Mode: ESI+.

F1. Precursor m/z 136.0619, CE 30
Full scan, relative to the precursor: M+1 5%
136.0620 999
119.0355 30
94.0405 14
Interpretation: Composition C5H6N5+; not identified further. Confidence 1.00. tR 20.9 min.
Peaks:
94.0405 = C4H4N3+ (CH2N2 lost)
119.0355 = C5H3N4+ (NH3 lost)
136.0620 = precursor

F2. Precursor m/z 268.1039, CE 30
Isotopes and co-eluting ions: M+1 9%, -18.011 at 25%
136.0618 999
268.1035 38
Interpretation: Composition C10H14N5O4+; not identified further. A better scan would help confirm this. Confidence 0.98. tR 20.8 min.
Peaks:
136.0618 = C5H6N5+
268.1035 = precursor
Structure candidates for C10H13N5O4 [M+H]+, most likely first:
0.25 Adenosine, Nc1ncnc2c1ncn2C1OC(CO)C(O)C1O
0.07 2-(hydroxymethyl)-5-(2-imino-1H-purin-9-yl)oxolane-3,4-diol, N=c1nc2c(c[nH]1)ncn2C1OC(CO)C(O)C1O
0.05 2-(6-aminopurin-9-yl)-5-methoxyoxolane-3,4-diol, COC1OC(n2cnc3c(N)ncnc32)C(O)C1O
0.63 not listed

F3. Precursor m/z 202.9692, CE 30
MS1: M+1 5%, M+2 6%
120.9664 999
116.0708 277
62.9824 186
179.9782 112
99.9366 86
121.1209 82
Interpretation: Likely salt cluster ion: C2H6O6PNa2+. Confidence 0.95. tR 20.8 min.

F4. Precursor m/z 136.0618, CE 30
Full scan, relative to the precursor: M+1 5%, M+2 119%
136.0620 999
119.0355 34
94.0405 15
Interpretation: Composition C5H6N5+; not identified further. Confidence 1.00. tR 20.8 min.
Peaks:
94.0405 = C4H4N3+ (CH2N2 lost)
119.0355 = C5H3N4+ (NH3 lost)
136.0620 = precursor

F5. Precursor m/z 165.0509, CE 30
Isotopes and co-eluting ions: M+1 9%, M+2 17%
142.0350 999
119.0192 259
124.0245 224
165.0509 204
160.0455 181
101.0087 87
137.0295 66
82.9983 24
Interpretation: Likely magnesium adduct ion: MgC6H9N2O2+. Confidence 0.94. tR 20.8 min.

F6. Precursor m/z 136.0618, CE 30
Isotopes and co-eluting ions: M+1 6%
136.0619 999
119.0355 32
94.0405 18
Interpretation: Composition C5H6N5+; not identified further. Confidence 1.00. tR 20.7 min.
Peaks:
94.0405 = C4H4N3+ (CH2N2 lost)
119.0355 = C5H3N4+ (NH3 lost)
136.0619 = precursor

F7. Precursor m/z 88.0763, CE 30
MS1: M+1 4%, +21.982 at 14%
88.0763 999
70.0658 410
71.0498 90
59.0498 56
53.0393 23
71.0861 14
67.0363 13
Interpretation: C4H10NO+; most likely C4H9NO as [M+H]+. No structure assigned. Confidence 0.87. tR 20.9 min.
Peaks:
53.0393 = C4H5+ (H2O + NH3 lost)
59.0498 = C3H7O+ (CH3N lost)
70.0658 = C4H8N+ (H2O lost)
71.0498 = C4H7O+ (NH3 lost)
88.0763 = precursor
Structure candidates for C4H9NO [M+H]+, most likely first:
0.12 3-aminobut-3-en-2-ol, C=C(N)C(C)O
0.04 1-aminobut-3-en-1-ol, C=CCC(N)O
0.04 2-methylazetidin-2-ol, CC1(O)CCN1
0.80 not listed

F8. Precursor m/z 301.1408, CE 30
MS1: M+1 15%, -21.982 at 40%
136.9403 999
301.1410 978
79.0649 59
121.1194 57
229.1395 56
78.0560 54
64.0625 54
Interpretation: Best ion formula, uncertain: C16H22NaO4+. A better scan would help confirm this. tR 20.7 min.

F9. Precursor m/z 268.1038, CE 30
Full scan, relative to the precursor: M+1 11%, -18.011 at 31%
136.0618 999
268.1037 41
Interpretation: Composition C10H14N5O4+; not identified further. A better scan would help confirm this. Confidence 0.97. tR 20.8 min.
Peaks:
136.0618 = C5H6N5+
268.1037 = precursor
Structure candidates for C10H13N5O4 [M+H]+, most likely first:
0.20 2-(hydroxymethyl)-5-(2-imino-1H-purin-9-yl)oxolane-3,4-diol, N=c1nc2c(c[nH]1)ncn2C1OC(CO)C(O)C1O
0.06 Adenosine, Nc1ncnc2c1ncn2C1OC(CO)C(O)C1O
0.06 Nc1nncc2c1ncn2C1OC(CO)C(O)C1O
0.05 2-(6-aminopurin-9-yl)-5-methoxyoxolane-3,4-diol, COC1OC(n2cnc3c(N)ncnc32)C(O)C1O
0.63 not listed

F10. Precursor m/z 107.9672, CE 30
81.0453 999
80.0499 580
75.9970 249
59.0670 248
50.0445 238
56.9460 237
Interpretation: No confident match or formula. tR 21.0 min.

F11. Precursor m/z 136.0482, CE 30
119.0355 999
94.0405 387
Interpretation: Composition C4H7N3NaO+; not identified further. Another ion of the same compound would help confirm this. The spectrum may be mixed. tR 20.7 min.

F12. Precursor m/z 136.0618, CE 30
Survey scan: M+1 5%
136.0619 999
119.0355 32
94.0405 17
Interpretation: Composition C5H6N5+; not identified further. Confidence 1.00. tR 20.9 min.
Peaks:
94.0405 = C4H4N3+ (CH2N2 lost)
119.0355 = C5H3N4+ (NH3 lost)
136.0619 = precursor

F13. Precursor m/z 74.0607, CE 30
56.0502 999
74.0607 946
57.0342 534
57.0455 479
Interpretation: Best ion formula, uncertain: C3H8NO+. Confidence 0.83. The spectrum may be mixed. tR 20.9 min.
Peaks:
56.0502 = C3H6N+ (H2O lost)
57.0342 = C3H5O+ (NH3 lost)
74.0607 = precursor
Structure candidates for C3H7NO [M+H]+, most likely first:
0.09 2-aminoprop-2-en-1-ol, C=C(N)CO
0.08 N-Methylacetamide, CNC(C)=O
0.07 Propanamide, CCC(N)=O
0.06 Aminoacetone, CC(=O)CN
0.06 3-aminoprop-2-en-1-ol, NC=CCO
0.64 not listed

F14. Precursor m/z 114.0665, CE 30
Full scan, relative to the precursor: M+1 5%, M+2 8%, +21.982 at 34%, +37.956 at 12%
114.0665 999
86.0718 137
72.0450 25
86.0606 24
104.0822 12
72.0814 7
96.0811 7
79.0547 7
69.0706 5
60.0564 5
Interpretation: Tentatively Creatinine, CN1CC(=O)NC1=N or a related isomer (C4H7N3O, [M+H]+). Likely class: Carboxylic acids and derivatives. Confidence 0.53. tR 20.7 min.
Peaks:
72.0450 = C3H6NO+ (CH2N2 lost)
86.0718 = C3H8N3+ (CO lost)
114.0665 = precursor
Structure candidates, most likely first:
0.38 Creatinine, CN1CC(=O)NC1=N as [M+H]+
0.07 Creatine, CN(CC(=O)O)C(=N)N as [M+H-H2O]+
0.55 not listed

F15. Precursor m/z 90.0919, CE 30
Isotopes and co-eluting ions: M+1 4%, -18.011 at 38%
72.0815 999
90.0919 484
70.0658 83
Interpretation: C4H12NO+; most likely C4H11NO as [M+H]+. No structure assigned. Confidence 0.82. tR 20.8 min.
Peaks:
72.0815 = C4H10N+ (H2O lost)
90.0919 = precursor
Structure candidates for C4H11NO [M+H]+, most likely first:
0.48 Dimethylethanolamine, CN(C)CCO
0.04 2-(ethylamino)ethanol, CCNCCO
0.48 not listed

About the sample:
Organism: Mus musculus
Instrument: Thermo Q Exactive HF-X Orbitrap
Study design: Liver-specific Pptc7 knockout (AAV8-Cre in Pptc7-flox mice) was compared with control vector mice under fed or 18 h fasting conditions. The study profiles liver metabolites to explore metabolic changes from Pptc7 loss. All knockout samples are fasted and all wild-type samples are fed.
Treatment: fasting 18 h
Genotype: hepatic Pptc7 knockout
Material: Liver
Method: HILIC positive mode
Extract: acetonitrile/methanol/water 4/4/2
Project: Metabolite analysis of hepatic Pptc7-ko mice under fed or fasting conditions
